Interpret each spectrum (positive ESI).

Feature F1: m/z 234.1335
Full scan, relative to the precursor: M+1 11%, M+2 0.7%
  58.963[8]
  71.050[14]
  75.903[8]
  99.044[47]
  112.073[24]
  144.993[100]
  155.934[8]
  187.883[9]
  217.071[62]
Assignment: Composition C10H20NO5+; not identified further. This ion alone may not settle the call. RT = 2.4 min Energy setting: 35.

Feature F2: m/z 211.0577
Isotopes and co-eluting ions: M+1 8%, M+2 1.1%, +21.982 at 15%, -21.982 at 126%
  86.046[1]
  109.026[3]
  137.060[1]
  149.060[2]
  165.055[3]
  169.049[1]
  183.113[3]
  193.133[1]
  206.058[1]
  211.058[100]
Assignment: Composition C8H12NaO5+; not identified further. This ion alone may not settle the call. RT = 2.4 min Energy setting: 35.

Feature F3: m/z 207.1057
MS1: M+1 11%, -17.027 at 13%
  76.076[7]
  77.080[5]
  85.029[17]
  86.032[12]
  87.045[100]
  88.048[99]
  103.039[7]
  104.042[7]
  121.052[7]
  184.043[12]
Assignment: Composition C8H16NO5+; not identified further. What was isolated is the M+1 isotope of that ion. RT = 2.5 min Energy setting: 35.

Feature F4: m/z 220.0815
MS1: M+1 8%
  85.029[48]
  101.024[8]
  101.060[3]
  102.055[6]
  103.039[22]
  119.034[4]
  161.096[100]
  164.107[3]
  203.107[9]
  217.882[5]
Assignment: Fragments with one fitting formula: 103.039 C4H7O3+, 102.055 C4H8NO2+, 101.024 C4H5O3+, 85.029 C4H5O2+. RT = 2.5 min Energy setting: 35.

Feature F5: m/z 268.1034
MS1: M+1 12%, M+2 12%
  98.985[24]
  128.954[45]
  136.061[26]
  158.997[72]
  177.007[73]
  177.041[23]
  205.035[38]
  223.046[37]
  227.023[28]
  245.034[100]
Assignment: Mass differences fit C2H7N to 223.046, C3H9NO2 to 177.041, C5H8O4 to 136.061. RT = 2.5 min Energy setting: 35.

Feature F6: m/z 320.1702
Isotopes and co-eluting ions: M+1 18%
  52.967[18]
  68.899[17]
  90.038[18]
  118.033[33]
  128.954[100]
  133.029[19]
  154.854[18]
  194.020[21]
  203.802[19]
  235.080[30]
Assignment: Tentative composition C14H26NO7+. This ion alone may not settle the call. Some main peaks are unassigned, so the spectrum may be mixed. RT = 2.6 min Energy setting: 35.

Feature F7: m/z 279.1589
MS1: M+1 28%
  57.071[11] C4H9+
  81.875[8]
  124.137[7]
  139.892[8]
  149.023[100] C8H5O3+
  153.009[7]
  170.867[7]
  207.912[7]
  220.112[15]
  220.124[26]
Assignment: C16H23O4+; most likely C16H22O4 as [M+H]+. No structure assigned. (p = 0.72). RT = 2.6 min Energy setting: 35.
Ranked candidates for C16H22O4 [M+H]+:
Dibutyl phthalate, CCCCOC(=O)c1ccccc1C(=O)OCCCC (0.30)
Octyl hydrogen phthalate, CCCCCCCCOC(=O)c1ccccc1C(=O)O (0.09)
Diisobutyl phthalate, CC(C)COC(=O)c1ccccc1C(=O)OCC(C)C (0.07)
2-Methyl butyl propyl phthalate, CCCOC(=O)c1ccccc1C(=O)OCC(C)CC (0.04)
none of these (0.50)

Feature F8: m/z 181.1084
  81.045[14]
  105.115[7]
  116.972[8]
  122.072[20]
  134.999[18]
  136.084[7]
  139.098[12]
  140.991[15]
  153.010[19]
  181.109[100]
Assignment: Tentative composition C8H13N4O+. The call may need more than this one scan. The spectrum may be mixed. RT = 2.6 min Energy setting: 35.

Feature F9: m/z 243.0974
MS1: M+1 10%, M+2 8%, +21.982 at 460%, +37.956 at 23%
  81.070[12] C6H9+
  83.086[8] C6H11+
  99.045[9] C5H7O2+
  117.055[24] C5H9O3+ from *C1CC(O)C(CO)O1
  127.050[100] C5H7N2O2+ from *n1cc(C)c(=O)[nH]c1=O
  127.073[10]
  180.175[10]
  201.003[6]
  201.088[8] C8H13N2O4+
  226.180[58]
Assignment: [M+H]+ of C10H14N2O5, probably Thymidine, Cc1cn(C2CC(O)C(CO)O2)c(=O)[nH]c1=O. Class: Pyrimidine nucleosides. (p = 0.79). RT = 2.8 min Energy setting: 35.
Ranked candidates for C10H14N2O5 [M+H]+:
Thymidine, Cc1cn(C2CC(O)C(CO)O2)c(=O)[nH]c1=O (0.79)
CC=C1C(=O)NC(=O)N1C1CC(O)C(CO)O1 (0.04)
none of these (0.17)

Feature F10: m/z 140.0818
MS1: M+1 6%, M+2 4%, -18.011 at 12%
  54.035[1]
  81.045[69] C4H5N2+
  116.972[2]
  122.072[33] C6H8N3+
  140.082[100] C6H10N3O+ (precursor)
Assignment: [M+H]+ of C6H9N3O, probably 4-Amino-5-hydroxymethyl-2-methylpyrimidine, Cc1ncc(CO)c(=N)[nH]1. Class: Diazines. (p = 0.80). RT = 3.0 min Energy setting: 35.
Ranked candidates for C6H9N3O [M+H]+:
4-Amino-5-hydroxymethyl-2-methylpyrimidine, Cc1ncc(CO)c(=N)[nH]1 (0.80)
none of these (0.20)

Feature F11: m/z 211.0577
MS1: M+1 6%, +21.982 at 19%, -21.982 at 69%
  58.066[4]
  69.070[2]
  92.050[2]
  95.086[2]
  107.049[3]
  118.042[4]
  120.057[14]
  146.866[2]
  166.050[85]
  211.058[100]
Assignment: Composition C8H12NaO5+; not identified further. This ion alone may not settle the call. RT = 3.0 min Energy setting: 35.

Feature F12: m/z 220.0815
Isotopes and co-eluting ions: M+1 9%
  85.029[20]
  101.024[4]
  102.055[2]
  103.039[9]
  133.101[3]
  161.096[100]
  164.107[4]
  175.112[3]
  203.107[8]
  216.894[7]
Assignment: Fragments with one fitting formula: 103.039 C4H7O3+, 85.029 C4H5O2+. RT = 3.1 min Energy setting: 35.

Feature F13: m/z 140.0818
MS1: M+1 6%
  81.045[64] C4H5N2+
  122.071[35] C6H8N3+
  140.082[100] C6H10N3O+ (precursor)
Assignment: [M+H]+ of C6H9N3O, probably 4-Amino-5-hydroxymethyl-2-methylpyrimidine, Cc1ncc(CO)c(=N)[nH]1. (p = 0.80). RT = 3.2 min Energy setting: 35.
Ranked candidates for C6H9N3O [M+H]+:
4-Amino-5-hydroxymethyl-2-methylpyrimidine, Cc1ncc(CO)c(=N)[nH]1 (0.80)
none of these (0.20)

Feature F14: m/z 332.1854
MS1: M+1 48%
  75.904[7]
  117.070[9] C9H9+
  129.945[7]
  131.085[12] C10H11+
  171.080[7]
  216.138[21] C14H18NO+
  226.961[8]
  244.133[100] C15H18NO2+
  262.144[9] C15H20NO3+
Assignment: Tentative composition C19H26NO4+. (p = 0.78). RT = 3.2 min Energy setting: 35.

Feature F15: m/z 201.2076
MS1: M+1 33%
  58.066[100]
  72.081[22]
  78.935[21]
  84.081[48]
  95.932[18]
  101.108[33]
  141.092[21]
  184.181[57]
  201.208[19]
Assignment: Mass differences fit NH3 to 184.181. Fragments with one fitting formula: 101.108 C5H13N2+, 84.081 C5H10N+, 72.081 C4H10N+. RT = 3.3 min Energy setting: 35.

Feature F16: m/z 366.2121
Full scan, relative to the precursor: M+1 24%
  55.043[23]
  85.029[55] C4H5O2+
  87.045[69] C4H7O2+
  107.851[22]
  115.076[54] C6H11O2+
  123.941[76]
  131.071[100] C6H11O3+
  133.086[28] C6H13O3+
  226.947[27]
  358.279[25]
Assignment: C16H32NO8+; most likely C16H28O8 as [M+NH4]+. No structure assigned. (p = 0.76). RT = 3.4 min Energy setting: 35.

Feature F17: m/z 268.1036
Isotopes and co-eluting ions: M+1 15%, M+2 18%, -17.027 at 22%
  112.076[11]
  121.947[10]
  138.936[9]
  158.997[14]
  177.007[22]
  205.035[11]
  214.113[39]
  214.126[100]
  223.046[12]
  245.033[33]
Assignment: Mass differences fit C2H7N to 223.046. RT = 3.4 min Energy setting: 35.

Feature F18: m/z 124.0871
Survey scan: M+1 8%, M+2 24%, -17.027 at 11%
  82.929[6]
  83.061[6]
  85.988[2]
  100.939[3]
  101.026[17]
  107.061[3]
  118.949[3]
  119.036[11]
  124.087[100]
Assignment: Mass differences fit NH3 to 107.061. Fragments with one fitting formula: 107.061 C6H7N2+, 83.061 C4H7N2+. RT = 3.5 min Energy setting: 35.

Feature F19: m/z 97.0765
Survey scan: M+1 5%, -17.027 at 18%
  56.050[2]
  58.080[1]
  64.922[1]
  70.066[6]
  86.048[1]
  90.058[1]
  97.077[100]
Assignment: Mass differences fit HCN to 70.066. Fragments with one fitting formula: 70.066 C4H8N+. RT = 3.5 min Energy setting: 35.

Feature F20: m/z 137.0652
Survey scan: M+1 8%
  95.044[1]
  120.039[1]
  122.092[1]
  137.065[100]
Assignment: Composition C5H6N5+; not identified further. What was isolated is the M+1 isotope of that ion. RT = 3.7 min Energy setting: 35.

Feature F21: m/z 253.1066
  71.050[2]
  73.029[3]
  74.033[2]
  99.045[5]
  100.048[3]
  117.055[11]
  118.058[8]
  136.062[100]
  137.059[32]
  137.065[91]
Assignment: Fragments with one fitting formula: 117.055 C5H9O3+. The spectrum may be mixed. RT = 3.7 min Energy setting: 35.

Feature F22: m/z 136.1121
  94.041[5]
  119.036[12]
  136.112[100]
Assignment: Tentative composition C9H14N+. The spectrum may be mixed. RT = 3.7 min Energy setting: 35.

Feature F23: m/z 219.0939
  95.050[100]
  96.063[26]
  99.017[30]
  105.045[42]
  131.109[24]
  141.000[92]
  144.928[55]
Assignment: Fragments with one fitting formula: 105.045 C6H5N2+. RT = 3.7 min Energy setting: 35.

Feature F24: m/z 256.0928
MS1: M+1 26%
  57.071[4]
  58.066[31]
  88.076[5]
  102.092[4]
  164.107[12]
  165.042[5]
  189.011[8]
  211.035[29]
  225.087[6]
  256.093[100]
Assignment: Mass differences fit C2H7N to 211.035. Fragments with one fitting formula: 102.092 C5H12NO+, 88.076 C4H10NO+. RT = 3.8 min Energy setting: 35.

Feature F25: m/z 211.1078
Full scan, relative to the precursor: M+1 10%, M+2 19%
  58.066[4]
  65.039[2]
  92.050[1]
  107.050[2]
  118.042[3]
  120.057[15] C8H8O+•
  127.073[1]
  165.089[1]
  166.050[96] C8H8NO3+
  211.108[100] C10H15N2O3+ (precursor)
Assignment: C10H15N2O3+; most likely C10H14N2O3 as [M+H]+. No structure assigned. Class: Phenols. (p = 0.89). RT = 3.9 min Energy setting: 35.
Ranked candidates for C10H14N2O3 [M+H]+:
CCNCCc1ccc(O)c([N+](=O)[O-])c1 (in silico) (0.11)
CN(C)CCc1ccc(O)c([N+](=O)[O-])c1 (in silico) (0.08)
none of these (0.81)

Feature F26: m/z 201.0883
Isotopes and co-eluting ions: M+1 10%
  58.066[3]
  72.081[1]
  84.081[2]
  98.097[1]
  143.036[1]
  160.062[3] C7H6N5+
  161.046[1]
  184.062[19] C9H6N5+
  184.181[2]
  201.088[100] C9H9N6+ (precursor)
Assignment: Tentative composition C9H9N6+. (p = 0.65). RT = 4.0 min Energy setting: 35.
Ranked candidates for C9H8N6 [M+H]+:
CC1=Nc2nc(=N)nc3cccc(n23)N1 (0.13)
Cc1nc(N)c2cc(C#N)c(N)nc2n1 (in silico) (0.04)
none of these (0.83)

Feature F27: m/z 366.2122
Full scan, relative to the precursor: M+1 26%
  83.086[28] C6H11+
  83.947[17]
  85.029[65] C4H5O2+
  87.045[88] C4H7O2+
  94.094[18]
  115.076[24] C6H11O2+
  131.070[100] C6H11O3+
  191.090[18]
  273.793[21]
  297.206[17]
Assignment: C16H32NO8+; most likely C16H28O8 as [M+NH4]+. No structure assigned. (p = 0.79). RT = 4.0 min Energy setting: 35.

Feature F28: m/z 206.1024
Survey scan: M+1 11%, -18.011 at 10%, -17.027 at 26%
  85.029[25] C4H5O2+
  87.045[100] C4H7O2+
  100.117[6]
  103.039[15] C4H7O3+
  103.892[6]
  116.053[11]
  120.973[13]
  170.895[6]
  186.017[5]
  191.143[15]
Assignment: Tentative composition C8H16NO5+. The call may need more than this one scan. (p = 0.83). RT = 4.0 min Energy setting: 35.

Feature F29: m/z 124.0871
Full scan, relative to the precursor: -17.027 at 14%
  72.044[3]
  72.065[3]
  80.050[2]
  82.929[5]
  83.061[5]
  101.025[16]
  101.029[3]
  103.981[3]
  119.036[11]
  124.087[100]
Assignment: Fragments with one fitting formula: 83.061 C4H7N2+. RT = 4.0 min Energy setting: 35.

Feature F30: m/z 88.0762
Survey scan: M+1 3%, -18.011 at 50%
  53.039[3]
  60.082[1]
  70.066[100] C4H8N+
  71.050[11] C4H7O+
  71.069[11]
  88.076[93] C4H10NO+ (precursor)
Assignment: C4H10NO+; most likely C4H9NO as [M+H]+. No structure assigned. (p = 0.84). RT = 4.0 min Energy setting: 35.
Ranked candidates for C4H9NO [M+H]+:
3-aminobut-3-en-2-ol, C=C(N)C(C)O (0.08)
2-(methylideneamino)propan-1-ol, C=NC(C)CO (0.03)
none of these (0.89)

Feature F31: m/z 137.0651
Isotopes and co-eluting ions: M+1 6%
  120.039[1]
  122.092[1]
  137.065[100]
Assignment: Composition C5H6N5+; not identified further. What was isolated is the M+1 isotope of that ion. RT = 4.1 min Energy setting: 35.

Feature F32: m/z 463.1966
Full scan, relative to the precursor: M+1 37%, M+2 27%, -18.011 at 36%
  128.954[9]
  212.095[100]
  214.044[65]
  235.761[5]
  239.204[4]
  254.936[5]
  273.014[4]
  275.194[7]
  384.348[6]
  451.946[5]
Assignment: Ranked ion formulas (unconfirmed): C25H30ClF2N2O2+ 0.42. RT = 4.1 min Energy setting: 35.

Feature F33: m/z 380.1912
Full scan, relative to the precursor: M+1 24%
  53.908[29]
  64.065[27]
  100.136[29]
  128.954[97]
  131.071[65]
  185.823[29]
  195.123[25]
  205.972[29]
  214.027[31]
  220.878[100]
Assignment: Composition C16H30NO9+; not identified further. A better scan would help confirm this. Some main peaks are unassigned, so the spectrum may be mixed. RT = 4.3 min Energy setting: 35.

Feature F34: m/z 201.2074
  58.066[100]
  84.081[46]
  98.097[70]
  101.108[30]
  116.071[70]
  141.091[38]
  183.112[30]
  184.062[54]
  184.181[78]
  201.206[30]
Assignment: C10H25N4+; most likely C10H24N4 as [M+H]+. No structure assigned. The spectrum may be mixed. RT = 4.5 min Energy setting: 35.

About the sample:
Acquired on: Q Exactive
Material: standard mix of compounds in water
Method: HILIC positive mode DDA
Run type: standard
This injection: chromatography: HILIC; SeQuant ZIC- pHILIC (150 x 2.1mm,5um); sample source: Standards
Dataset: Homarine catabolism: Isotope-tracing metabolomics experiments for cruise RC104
